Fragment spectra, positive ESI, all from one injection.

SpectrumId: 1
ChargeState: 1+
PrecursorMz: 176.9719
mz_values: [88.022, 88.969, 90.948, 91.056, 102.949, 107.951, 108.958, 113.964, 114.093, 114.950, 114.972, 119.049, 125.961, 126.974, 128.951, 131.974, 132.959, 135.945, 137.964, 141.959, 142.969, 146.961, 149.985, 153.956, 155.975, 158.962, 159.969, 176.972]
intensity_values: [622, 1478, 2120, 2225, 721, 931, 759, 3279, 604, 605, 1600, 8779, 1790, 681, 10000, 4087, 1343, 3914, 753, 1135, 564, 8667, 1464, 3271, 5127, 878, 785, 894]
Reads as inorganic or metal-containing ion. Retention 671 s.

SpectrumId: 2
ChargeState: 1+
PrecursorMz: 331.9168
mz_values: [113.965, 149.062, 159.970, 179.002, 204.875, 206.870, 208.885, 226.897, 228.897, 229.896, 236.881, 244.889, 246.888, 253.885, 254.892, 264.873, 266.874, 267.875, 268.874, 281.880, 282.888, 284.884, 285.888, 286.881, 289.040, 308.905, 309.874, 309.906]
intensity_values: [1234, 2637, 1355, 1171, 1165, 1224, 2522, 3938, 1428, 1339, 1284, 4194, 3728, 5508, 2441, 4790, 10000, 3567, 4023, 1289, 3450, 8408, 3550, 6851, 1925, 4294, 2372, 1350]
Reads as inorganic or metal-containing ion. Retention 672 s.

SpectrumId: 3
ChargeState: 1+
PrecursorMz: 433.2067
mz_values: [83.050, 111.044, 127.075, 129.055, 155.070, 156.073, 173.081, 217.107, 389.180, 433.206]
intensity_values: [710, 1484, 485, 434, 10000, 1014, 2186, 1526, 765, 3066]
label: ["C5H7O+", "C6H7O2+", "C7H11O2+", "C6H9O3+", null, null, null, "C10H17O5+", "C18H29O9+ (loss of C2H4O)", "C20H33O10+ (precursor)"]
[M+H]+ of C20H32O10; best candidate, uncertain: 1,4,7,14,17,20-hexaoxacyclohexacosane-8,13,21,26-tetrone, O=C1CCCCC(=O)OCCOCCOC(=O)CCCCC(=O)OCCOCCO1. Class: Carboxylic acids and derivatives. Retention 671 s.
Possible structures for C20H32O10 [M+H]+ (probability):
  1,4,7,14,17,20-hexaoxacyclohexacosane-8,13,21,26-tetrone, O=C1CCCCC(=O)OCCOCCOC(=O)CCCCC(=O)OCCOCCO1: 67%
  none of these: 33%

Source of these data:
Organism or sample type: Homo sapiens
Mass spectrometer: Q Exactive
Study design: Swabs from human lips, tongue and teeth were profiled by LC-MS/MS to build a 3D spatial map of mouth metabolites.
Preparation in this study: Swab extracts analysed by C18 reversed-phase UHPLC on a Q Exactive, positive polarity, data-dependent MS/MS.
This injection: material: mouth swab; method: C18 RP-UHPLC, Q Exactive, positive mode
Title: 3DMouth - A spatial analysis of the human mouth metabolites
Tags: Human, Swab, Mouth, Teeth
Accession: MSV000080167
